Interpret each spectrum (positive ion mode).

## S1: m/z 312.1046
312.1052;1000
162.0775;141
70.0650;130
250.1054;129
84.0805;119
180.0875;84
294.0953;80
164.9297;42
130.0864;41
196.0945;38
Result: Losses from the precursor: H2O to 294.0953. Small ions: 130.0864 C6H12NO2+, 84.0805 C5H10N+, 70.0650 C4H8N+. Eluted at 66 s.

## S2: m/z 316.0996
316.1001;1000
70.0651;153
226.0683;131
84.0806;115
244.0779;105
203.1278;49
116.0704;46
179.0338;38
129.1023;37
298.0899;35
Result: Tentatively N-Acetylmuramic Acid, CC(=O)NC1C(O)OC(CO)C(O)C1OC(C)C(=O)O or a related isomer (C11H19NO8, [M+Na]+). Eluted at 65 s.
Possible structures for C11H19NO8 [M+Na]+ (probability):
N-Acetylmuramic Acid, CC(=O)NC1C(O)OC(CO)C(O)C1OC(C)C(=O)O (0.49)
other (0.51)
Fragment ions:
70.0651 C4H8N+
84.0806 C5H10N+
116.0704 C5H10NO2+
179.0338 C9H7O4+
203.1278 C10H19O4+
226.0683 C8H13NNaO5+
244.0779 C8H15NNaO6+
298.0899 C11H17NNaO7+
316.1001 C11H19NNaO8+ (precursor)

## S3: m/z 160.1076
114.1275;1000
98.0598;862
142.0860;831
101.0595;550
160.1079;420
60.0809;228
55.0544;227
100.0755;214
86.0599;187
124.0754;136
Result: C6H14N3O2+; most likely C6H13N3O2 as [M+H]+. No structure assigned. Eluted at 70 s.
Possible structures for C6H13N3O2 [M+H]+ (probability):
delta-guanidinovaleric acid, N=C(N)NCCCCC(=O)O (0.20)
4-(diaminomethylideneamino)-2-methylbutanoic acid, CC(CCN=C(N)N)C(=O)O (0.03)
other (0.77)
Fragment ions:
55.0544 C4H7+
60.0809 C3H10N+
86.0599 C4H8NO+
98.0598 C5H8NO+
100.0755 C5H10NO+
101.0595 C5H9O2+
160.1079 C6H14N3O2+ (precursor)

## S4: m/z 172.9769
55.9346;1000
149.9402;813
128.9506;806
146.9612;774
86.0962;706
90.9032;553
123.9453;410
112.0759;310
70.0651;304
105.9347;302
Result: Likely inorganic or metal-containing ion. Eluted at 74 s.

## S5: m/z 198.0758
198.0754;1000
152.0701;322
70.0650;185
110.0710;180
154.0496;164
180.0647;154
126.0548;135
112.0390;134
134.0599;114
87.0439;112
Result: Tentatively Succinyl-L-proline, O=C(O)CCC(=O)N1CCCC1C(=O)O or a related isomer (C9H13NO5, [M+H-H2O]+). Eluted at 66 s.
Possible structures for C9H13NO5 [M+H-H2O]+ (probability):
Succinyl-L-proline, O=C(O)CCC(=O)N1CCCC1C(=O)O (0.50)
other (0.50)
Fragment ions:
70.0650 C4H8N+
87.0439 C4H7O2+
112.0390 C5H6NO2+
126.0548 C6H8NO2+
134.0599 C8H8NO+
152.0701 C8H10NO2+
154.0496 C7H8NO3+
180.0647 C9H10NO3+
198.0754 C9H12NO4+ (precursor)

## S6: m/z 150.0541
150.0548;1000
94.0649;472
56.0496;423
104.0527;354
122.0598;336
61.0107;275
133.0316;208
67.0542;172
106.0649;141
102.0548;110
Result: Likely Pyridoxal, Cc1ncc(CO)c(C=O)c1O (C8H9NO3, [M+H-H2O]+). Eluted at 67 s.

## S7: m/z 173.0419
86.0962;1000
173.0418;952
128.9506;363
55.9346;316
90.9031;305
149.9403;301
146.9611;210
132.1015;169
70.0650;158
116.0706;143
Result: No confident match or formula. Eluted at 64 s.

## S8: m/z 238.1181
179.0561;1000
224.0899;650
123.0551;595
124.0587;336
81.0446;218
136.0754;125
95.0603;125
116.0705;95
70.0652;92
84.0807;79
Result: Composition C11H16N3O3+; not identified further. This scan alone may not settle the call. Eluted at 69 s.

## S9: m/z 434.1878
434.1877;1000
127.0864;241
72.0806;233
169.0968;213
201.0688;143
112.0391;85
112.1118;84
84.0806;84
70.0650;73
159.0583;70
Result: C17H32N5O4S2+; most likely C17H31N5O4S2 as [M+H]+. No structure assigned. Class: Carboxylic acids and derivatives. Eluted at 66 s.
Fragment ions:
70.0650 C4H8N+
72.0806 C4H10N+
84.0806 C5H10N+
112.0391 C5H6NO2+
112.1118 C7H14N+
127.0864 C6H11N2O+
159.0583 C6H11N2OS+
169.0968 C8H13N2O2+
434.1877 C17H32N5O4S2+ (precursor)

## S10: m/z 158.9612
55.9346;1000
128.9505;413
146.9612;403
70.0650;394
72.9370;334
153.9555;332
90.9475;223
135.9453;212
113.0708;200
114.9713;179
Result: Likely inorganic or metal-containing ion. Eluted at 75 s.

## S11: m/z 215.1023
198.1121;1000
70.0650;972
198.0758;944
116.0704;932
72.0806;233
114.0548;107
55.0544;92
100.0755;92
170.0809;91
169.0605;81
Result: C9H15N2O4+; most likely C9H14N2O4 as [M+H]+. No structure assigned. Class: Carboxylic acids and derivatives. Eluted at 73 s.
Possible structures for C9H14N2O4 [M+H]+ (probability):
NC(=O)CCC(=O)N1CCCC1C(=O)O (in silico) (0.18)
other (0.82)
Fragment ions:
55.0544 C4H7+
70.0650 C4H8N+
72.0806 C4H10N+
100.0755 C5H10NO+
114.0548 C5H8NO2+
116.0704 C5H10NO2+
169.0605 C7H9N2O3+
170.0809 C8H12NO3+
198.0758 C9H12NO4+

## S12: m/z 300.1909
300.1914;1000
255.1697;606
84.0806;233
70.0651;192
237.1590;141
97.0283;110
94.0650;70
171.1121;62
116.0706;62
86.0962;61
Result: Tentative composition C14H26N3O4+. Eluted at 69 s.
Fragment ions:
70.0651 C4H8N+
84.0806 C5H10N+
86.0962 C5H12N+
94.0650 C6H8N+
97.0283 C5H5O2+
116.0706 C5H10NO2+
171.1121 C8H15N2O2+
237.1590 C13H21N2O2+
255.1697 C13H23N2O3+
300.1914 C14H26N3O4+ (precursor)

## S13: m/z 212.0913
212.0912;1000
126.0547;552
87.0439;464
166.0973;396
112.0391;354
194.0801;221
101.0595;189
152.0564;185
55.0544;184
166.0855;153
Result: C10H14NO4+; most likely C10H13NO4 as [M+H]+. No structure assigned. Eluted at 66 s.
Fragment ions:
55.0544 C4H7+
87.0439 C4H7O2+
101.0595 C5H9O2+
112.0391 C5H6NO2+
126.0547 C6H8NO2+
166.0855 C9H12NO2+
194.0801 C10H12NO3+
212.0912 C10H14NO4+ (precursor)

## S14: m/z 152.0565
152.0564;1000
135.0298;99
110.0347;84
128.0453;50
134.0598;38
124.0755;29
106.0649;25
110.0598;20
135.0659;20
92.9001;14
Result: Composition C5H6N5O+; not identified further. Eluted at 65 s.

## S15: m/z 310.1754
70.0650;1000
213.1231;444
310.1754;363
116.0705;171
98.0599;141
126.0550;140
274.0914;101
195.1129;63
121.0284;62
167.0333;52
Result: [M+H]+ of C15H23N3O4; probably Pro-Pro-Pro, O=C(O)C1CCCN1C(=O)C1CCCN1C(=O)C1CCCN1 or a near isomer. Class: Polypeptides. Eluted at 75 s.
Possible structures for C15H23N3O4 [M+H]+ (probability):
Pro-Pro-Pro, O=C(O)C1CCCN1C(=O)C1CCCN1C(=O)C1CCCN1 (0.77)
other (0.23)
Fragment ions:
70.0650 C4H8N+
98.0599 C5H8NO+
116.0705 C5H10NO2+
121.0284 C7H5O2+
126.0550 C6H8NO2+
167.0333 C8H7O4+
195.1129 C10H15N2O2+
213.1231 C10H17N2O3+
310.1754 C15H24N3O4+ (precursor)

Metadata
Sample origin: Mus musculus
Acquired on: Q Exactive
Study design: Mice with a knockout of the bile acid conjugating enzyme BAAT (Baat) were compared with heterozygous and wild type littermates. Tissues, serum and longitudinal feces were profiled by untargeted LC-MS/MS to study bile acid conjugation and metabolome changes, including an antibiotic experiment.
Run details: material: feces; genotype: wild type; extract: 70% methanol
Dataset: BAAT knockout mouse metabolome
Repository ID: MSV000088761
